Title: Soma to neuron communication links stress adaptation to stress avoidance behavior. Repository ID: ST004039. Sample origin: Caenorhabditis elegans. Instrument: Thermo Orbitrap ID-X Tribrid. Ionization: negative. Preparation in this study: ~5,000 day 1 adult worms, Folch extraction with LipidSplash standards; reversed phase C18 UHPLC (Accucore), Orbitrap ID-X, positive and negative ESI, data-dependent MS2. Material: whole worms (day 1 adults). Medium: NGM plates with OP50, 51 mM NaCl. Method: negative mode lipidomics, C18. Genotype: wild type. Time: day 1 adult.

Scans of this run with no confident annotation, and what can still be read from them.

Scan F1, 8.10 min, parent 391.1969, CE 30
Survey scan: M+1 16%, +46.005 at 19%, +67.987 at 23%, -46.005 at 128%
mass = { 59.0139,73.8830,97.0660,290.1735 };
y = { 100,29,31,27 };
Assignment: Ion formula probably C18H31O9-. Confidence 0.78.
Peak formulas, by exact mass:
  97.0660 C6H9O-
  59.0139 C2H3O2-

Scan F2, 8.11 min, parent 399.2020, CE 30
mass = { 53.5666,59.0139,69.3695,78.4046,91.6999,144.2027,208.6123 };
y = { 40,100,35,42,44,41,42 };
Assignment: Ion formula C20H31O8-; adduct and structure open. A better scan would help confirm this. Much of the strong signal is not assigned to this ion. The spectrum may be mixed.

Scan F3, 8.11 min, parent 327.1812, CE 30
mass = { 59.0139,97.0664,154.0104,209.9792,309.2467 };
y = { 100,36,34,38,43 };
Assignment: Ion formula probably C17H27O6-. Confidence 0.84. The spectrum may be mixed.
Peak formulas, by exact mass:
  97.0664 C6H9O-
  59.0139 C2H3O2-

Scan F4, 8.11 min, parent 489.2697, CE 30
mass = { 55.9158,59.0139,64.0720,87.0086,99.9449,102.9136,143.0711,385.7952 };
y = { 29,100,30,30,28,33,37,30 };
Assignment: Ion formula probably C24H41O10-. Another ion of the same compound would help confirm this. Confidence 0.81. The spectrum may be mixed.
Peak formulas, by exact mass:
  143.0711 C7H11O3-
  87.0086 C3H3O3-
  59.0139 C2H3O2-

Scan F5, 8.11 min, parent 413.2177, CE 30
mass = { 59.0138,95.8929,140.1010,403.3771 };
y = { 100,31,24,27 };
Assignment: Ion formula probably C21H33O8-. Confidence 0.64. The spectrum may be mixed.
Peak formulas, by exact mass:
  59.0138 C2H3O2-

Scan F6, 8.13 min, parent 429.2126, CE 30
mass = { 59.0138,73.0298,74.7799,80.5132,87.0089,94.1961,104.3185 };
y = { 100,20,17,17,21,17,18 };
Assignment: Ion formula C21H33O9-; adduct and structure open. Confidence 0.99. The spectrum may be mixed.
Peak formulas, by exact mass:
  87.0089 C3H3O3-
  73.0298 C3H5O2-
  59.0138 C2H3O2-

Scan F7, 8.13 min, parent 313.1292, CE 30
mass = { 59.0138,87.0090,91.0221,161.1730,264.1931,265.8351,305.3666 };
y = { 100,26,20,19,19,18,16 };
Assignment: Ion formula probably C15H21O7-. A better scan would help confirm this. Confidence 0.77. The spectrum may be mixed.
Peak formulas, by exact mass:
  87.0090 C3H3O3-
  59.0138 C2H3O2-

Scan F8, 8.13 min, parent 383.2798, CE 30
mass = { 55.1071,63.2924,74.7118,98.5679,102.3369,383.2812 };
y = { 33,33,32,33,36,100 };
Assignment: Ion formula probably C22H39O5-. A better scan would help confirm this. The spectrum may be mixed.

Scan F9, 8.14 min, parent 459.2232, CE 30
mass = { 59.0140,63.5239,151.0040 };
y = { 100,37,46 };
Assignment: Ion formula probably C22H35O10-. A better scan would help confirm this. Confidence 0.87. The spectrum may be mixed.
Peak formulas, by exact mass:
  59.0140 C2H3O2-

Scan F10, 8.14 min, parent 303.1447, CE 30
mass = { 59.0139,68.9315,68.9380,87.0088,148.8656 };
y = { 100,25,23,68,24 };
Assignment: Ion formula probably C14H23O7-. A better scan would help confirm this. Confidence 0.88. The spectrum may be mixed.
Peak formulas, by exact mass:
  87.0088 C3H3O3-
  59.0139 C2H3O2-

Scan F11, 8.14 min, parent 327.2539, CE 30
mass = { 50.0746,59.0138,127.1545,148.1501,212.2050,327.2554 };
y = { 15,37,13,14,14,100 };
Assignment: Ion formula probably C19H35O4-. The spectrum may be mixed.

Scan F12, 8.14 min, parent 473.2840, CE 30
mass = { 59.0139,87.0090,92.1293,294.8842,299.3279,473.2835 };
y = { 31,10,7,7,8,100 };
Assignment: Candidate ion formulas, none certain: C27H41N2O3S- 0.23. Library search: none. The spectrum may be mixed.

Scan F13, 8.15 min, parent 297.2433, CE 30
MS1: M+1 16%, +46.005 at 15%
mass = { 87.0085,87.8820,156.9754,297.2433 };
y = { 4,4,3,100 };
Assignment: Ion formula C18H33O3-; adduct and structure open. A better scan would help confirm this.

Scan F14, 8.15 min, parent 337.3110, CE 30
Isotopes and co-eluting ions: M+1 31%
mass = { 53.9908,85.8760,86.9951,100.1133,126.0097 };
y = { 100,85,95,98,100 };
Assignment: Ion formula C22H41O2-; adduct and structure open. A better scan would help confirm this. Much of the strong signal is not assigned to this ion.

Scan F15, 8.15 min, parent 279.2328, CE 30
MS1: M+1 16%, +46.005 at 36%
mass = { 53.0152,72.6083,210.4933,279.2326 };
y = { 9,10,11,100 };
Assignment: Ion formula C18H31O2-; adduct and structure open. Possibly formed in the source.
